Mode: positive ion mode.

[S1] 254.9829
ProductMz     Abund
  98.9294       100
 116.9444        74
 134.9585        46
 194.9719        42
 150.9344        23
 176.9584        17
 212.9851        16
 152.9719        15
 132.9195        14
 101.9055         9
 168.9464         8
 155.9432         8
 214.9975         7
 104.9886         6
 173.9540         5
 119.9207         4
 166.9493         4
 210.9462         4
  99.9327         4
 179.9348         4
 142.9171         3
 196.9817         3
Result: Reads as inorganic or metal-containing ion. It comes off at 1 s.

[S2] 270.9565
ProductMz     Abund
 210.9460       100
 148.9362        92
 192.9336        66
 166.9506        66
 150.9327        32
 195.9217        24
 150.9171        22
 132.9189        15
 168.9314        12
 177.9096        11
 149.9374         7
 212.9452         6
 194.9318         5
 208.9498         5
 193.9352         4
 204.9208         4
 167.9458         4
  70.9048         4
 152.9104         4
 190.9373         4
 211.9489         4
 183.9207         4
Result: Reads as inorganic or metal-containing ion. It comes off at 1 s.

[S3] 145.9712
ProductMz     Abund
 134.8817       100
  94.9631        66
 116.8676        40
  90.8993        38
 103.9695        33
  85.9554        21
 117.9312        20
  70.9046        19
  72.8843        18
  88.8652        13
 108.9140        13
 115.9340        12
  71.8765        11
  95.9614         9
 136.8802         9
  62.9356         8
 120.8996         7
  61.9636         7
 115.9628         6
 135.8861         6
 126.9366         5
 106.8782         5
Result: Reads as inorganic or metal-containing ion. It comes off at 3 s.

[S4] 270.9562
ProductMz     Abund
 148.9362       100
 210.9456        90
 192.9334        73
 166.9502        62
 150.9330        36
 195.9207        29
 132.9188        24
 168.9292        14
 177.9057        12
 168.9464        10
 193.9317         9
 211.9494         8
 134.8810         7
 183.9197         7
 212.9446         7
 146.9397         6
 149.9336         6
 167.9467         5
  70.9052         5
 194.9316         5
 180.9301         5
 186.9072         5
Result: Reads as inorganic or metal-containing ion. It comes off at 4 s.

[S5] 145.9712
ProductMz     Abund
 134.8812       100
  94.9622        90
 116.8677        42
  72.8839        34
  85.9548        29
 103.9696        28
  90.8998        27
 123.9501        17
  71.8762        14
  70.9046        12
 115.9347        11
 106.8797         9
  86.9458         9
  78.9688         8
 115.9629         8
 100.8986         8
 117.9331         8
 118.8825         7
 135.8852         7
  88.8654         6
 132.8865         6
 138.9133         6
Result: Reads as inorganic or metal-containing ion. It comes off at 5 s.

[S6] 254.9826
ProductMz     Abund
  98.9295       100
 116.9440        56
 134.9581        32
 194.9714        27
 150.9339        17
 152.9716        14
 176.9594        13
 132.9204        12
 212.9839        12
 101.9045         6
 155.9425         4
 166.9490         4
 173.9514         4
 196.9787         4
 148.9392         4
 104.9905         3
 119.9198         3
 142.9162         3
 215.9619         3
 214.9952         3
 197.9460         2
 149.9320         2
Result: Reads as inorganic or metal-containing ion. It comes off at 5 s.

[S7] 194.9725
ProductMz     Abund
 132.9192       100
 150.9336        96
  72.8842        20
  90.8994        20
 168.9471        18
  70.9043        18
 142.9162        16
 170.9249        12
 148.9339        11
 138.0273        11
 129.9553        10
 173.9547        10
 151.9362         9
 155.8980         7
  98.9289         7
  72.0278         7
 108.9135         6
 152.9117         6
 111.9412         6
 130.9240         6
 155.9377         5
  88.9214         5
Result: Reads as inorganic or metal-containing ion. It comes off at 6 s.

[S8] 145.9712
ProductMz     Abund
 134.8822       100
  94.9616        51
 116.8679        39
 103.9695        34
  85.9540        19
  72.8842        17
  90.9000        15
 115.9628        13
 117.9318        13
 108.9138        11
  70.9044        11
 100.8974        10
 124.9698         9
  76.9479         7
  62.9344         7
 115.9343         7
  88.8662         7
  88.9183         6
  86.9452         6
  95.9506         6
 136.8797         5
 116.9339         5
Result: Reads as inorganic or metal-containing ion. It comes off at 6 s.

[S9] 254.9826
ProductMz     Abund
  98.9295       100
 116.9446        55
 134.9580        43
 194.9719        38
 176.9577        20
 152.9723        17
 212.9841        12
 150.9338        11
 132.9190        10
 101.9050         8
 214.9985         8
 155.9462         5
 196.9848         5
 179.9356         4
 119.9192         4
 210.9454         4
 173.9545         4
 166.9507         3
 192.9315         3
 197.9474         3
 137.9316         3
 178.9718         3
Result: Reads as inorganic or metal-containing ion. It comes off at 7 s.

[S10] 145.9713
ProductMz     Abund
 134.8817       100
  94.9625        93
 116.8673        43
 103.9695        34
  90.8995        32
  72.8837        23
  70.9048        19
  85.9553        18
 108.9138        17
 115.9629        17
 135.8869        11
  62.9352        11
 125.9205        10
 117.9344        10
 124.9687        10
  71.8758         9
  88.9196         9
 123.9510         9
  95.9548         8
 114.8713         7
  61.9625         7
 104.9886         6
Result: Reads as inorganic or metal-containing ion. It comes off at 8 s.

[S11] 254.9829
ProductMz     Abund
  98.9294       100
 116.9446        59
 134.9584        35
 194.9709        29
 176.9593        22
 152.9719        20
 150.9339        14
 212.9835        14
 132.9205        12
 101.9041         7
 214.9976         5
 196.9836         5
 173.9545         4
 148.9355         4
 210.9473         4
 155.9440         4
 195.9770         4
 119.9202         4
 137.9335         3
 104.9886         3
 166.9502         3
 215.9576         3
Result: Reads as inorganic or metal-containing ion. It comes off at 9 s.

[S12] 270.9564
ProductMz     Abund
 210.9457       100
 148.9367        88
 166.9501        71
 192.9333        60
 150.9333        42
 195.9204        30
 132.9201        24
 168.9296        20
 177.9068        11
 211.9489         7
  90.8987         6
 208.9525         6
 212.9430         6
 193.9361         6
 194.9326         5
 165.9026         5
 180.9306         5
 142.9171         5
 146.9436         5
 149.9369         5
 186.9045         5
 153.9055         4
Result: Reads as inorganic or metal-containing ion. It comes off at 9 s.

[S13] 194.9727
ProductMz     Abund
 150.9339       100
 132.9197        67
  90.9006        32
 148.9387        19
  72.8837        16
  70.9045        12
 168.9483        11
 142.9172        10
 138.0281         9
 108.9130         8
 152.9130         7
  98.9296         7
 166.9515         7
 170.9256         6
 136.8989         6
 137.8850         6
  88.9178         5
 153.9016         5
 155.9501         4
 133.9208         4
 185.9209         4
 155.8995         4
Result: Reads as inorganic or metal-containing ion. It comes off at 11 s.

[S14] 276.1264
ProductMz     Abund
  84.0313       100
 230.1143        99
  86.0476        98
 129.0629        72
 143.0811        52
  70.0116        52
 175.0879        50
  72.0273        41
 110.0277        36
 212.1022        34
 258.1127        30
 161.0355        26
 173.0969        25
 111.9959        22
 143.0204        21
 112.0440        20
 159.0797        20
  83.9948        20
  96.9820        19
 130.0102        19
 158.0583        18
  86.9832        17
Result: No confident match or formula. It comes off at 24 s.

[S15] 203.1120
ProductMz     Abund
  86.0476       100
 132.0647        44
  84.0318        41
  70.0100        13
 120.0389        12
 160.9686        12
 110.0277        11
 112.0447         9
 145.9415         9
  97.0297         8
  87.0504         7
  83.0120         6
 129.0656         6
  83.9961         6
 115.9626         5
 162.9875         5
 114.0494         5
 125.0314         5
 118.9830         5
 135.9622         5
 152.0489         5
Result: Not annotated. It comes off at 38 s.

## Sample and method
MS platform: impact HD
Medium: diluted BHI
Extract: 50% methanol-water
Treatment: coffee extract
Time: 48 h
Setting: anaerobic
Run type: medium control
Data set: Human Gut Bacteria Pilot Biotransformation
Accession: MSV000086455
